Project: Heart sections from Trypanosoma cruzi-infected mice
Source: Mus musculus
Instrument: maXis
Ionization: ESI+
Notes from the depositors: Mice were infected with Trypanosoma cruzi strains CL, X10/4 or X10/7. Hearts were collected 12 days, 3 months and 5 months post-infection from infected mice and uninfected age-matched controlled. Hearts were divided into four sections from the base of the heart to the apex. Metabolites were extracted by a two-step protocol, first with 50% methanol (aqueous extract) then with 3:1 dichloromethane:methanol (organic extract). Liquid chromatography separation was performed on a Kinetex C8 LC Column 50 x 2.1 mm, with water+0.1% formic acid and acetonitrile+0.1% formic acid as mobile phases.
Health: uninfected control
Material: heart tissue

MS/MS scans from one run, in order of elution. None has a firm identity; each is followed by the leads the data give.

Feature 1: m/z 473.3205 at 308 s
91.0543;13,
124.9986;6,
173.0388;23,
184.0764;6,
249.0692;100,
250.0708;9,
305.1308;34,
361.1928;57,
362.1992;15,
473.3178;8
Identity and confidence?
Likely formula C29H45O3P ([M+H]+, ion C29H46O3P+). Likely class: Benzene and substituted derivatives. Estimated probability 0.85.
Fragment ions: 473.3178 C29H46O3P+ precursor | 361.1928 C21H30O3P+ (loss of C8H16) | 305.1308 C17H22O3P+ (loss of C12H24) | 91.0543 C7H7+
Candidates for C29H45O3P [M+H]+, with the chance of each: CC(C)(C)c1ccc(OP(C)(=O)Oc2ccc(C(C)(C)C)cc2C(C)(C)C)c(C(C)(C)C)c1 25% | bis(2,4-ditert-butylphenyl) methyl phosphite, COP(Oc1ccc(C(C)(C)C)cc1C(C)(C)C)Oc1ccc(C(C)(C)C)cc1C(C)(C)C 14% | Cc1cc(C(C)(C)C)c(OP(O)Oc2ccc(C(C)(C)C)cc2C(C)(C)C)c(C(C)(C)C)c1 11% | not listed 50%

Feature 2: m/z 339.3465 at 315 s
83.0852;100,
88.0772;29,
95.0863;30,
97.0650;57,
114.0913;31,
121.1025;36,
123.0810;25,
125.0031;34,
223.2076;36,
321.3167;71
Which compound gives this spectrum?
Fragments with one fitting formula: 121.1025 C9H13+, 95.0863 C7H11+, 83.0852 C6H11+.

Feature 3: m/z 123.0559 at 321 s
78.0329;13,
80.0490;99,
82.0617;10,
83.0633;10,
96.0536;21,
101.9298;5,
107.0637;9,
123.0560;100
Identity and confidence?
Likely formula C6H6N2O ([M+H]+, ion C6H7N2O+). A better scan would help confirm this. Estimated probability 0.73.
Fragment ions: 123.0560 C6H7N2O+ precursor | 80.0490 C5H6N+ (loss of HNCO) | 78.0329 C5H4N+ (loss of CH3NO)
Candidates for C6H6N2O [M+H]+, with the chance of each: Nicotinamide, NC(=O)c1cccnc1 30% | Isonicotinamide, NC(=O)c1ccncc1 14% | not listed 56%

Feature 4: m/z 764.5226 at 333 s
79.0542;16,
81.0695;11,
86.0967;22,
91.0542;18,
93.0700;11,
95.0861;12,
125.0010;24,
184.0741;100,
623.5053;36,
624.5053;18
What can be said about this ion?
Tentative composition C43H75NO8P+. Estimated probability 0.76.
Fragment ions: 623.5053 C41H67O4+ (loss of C2H8NO4P) | 95.0861 C7H11+ | 93.0700 C7H9+ | 91.0542 C7H7+ | 86.0967 C5H12N+ | 81.0695 C6H9+ | 79.0542 C6H7+

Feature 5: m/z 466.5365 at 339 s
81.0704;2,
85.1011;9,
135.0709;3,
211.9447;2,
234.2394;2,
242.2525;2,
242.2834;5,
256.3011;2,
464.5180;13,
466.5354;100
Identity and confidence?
Tentative composition C32H68N+.

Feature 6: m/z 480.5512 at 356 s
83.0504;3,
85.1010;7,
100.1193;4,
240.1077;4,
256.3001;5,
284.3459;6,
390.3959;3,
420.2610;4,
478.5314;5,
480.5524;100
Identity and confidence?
Tentative composition C33H70N+.

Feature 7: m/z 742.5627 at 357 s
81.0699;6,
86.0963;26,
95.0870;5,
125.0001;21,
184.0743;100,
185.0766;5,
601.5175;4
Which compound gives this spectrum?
Fragments with one fitting formula: 95.0870 C7H11+, 86.0963 C5H12N+, 81.0699 C6H9+.

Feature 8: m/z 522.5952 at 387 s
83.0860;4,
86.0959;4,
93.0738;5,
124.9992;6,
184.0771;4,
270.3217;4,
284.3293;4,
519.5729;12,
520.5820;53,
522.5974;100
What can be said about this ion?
Tentative composition C36H76N+.
